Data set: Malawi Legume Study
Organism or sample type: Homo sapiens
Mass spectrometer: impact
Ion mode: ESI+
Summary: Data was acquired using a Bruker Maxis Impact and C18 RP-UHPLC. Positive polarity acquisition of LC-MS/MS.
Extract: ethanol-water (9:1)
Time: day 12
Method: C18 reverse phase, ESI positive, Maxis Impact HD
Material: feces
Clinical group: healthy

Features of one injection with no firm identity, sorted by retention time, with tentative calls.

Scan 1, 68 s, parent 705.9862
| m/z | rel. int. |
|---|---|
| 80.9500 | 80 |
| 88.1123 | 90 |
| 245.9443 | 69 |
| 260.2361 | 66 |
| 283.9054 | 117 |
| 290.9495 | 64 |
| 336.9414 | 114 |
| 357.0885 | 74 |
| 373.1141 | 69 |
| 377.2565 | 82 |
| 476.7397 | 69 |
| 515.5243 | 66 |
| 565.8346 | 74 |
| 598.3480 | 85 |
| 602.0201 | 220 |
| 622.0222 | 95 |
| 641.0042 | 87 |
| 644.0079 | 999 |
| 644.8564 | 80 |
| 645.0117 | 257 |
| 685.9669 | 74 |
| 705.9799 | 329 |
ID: Low-mass fragments fit 88.1123 C5H14N+.

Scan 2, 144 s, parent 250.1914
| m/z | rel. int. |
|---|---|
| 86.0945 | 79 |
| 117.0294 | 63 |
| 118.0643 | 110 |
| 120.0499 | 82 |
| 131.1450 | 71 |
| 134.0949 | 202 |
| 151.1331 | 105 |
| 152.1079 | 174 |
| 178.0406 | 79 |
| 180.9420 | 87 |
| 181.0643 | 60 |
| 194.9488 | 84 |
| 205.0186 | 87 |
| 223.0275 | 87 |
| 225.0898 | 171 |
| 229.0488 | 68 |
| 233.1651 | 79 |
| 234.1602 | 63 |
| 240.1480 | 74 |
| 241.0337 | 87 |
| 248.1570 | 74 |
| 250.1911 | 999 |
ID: Mass differences fit NH3 to 233.1651. Low-mass fragments fit 118.0643 C8H8N+.

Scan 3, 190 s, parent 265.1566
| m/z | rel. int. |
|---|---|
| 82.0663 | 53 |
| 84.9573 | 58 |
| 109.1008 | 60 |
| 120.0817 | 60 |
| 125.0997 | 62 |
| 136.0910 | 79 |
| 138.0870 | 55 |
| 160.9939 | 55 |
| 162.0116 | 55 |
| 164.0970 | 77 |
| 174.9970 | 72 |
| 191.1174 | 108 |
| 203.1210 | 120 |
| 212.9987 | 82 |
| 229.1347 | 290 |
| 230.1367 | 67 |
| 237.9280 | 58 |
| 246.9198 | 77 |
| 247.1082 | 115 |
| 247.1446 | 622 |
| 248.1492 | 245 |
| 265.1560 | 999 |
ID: Tentative composition C12H26O4P+.

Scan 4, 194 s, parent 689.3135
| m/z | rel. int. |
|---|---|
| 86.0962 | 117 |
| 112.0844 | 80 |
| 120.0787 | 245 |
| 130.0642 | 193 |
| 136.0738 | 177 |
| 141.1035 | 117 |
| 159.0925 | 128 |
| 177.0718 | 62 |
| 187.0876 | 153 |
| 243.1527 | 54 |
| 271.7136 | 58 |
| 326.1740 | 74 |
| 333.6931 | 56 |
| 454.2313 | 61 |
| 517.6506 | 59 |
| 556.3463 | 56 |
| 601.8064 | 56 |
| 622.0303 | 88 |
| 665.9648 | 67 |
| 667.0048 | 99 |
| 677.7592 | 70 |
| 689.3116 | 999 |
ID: Low-mass fragments fit 130.0642 C9H8N+, 86.0962 C5H12N+.

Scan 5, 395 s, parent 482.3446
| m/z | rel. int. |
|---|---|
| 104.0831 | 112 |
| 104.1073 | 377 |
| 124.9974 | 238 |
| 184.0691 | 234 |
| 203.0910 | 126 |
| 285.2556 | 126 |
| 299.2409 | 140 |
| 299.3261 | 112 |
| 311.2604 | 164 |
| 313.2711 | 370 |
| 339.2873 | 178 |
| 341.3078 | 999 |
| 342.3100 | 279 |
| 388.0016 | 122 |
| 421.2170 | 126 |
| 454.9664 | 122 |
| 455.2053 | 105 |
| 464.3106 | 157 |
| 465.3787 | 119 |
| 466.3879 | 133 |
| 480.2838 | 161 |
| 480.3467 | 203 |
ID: Low-mass fragments fit 104.1073 C5H14NO+.
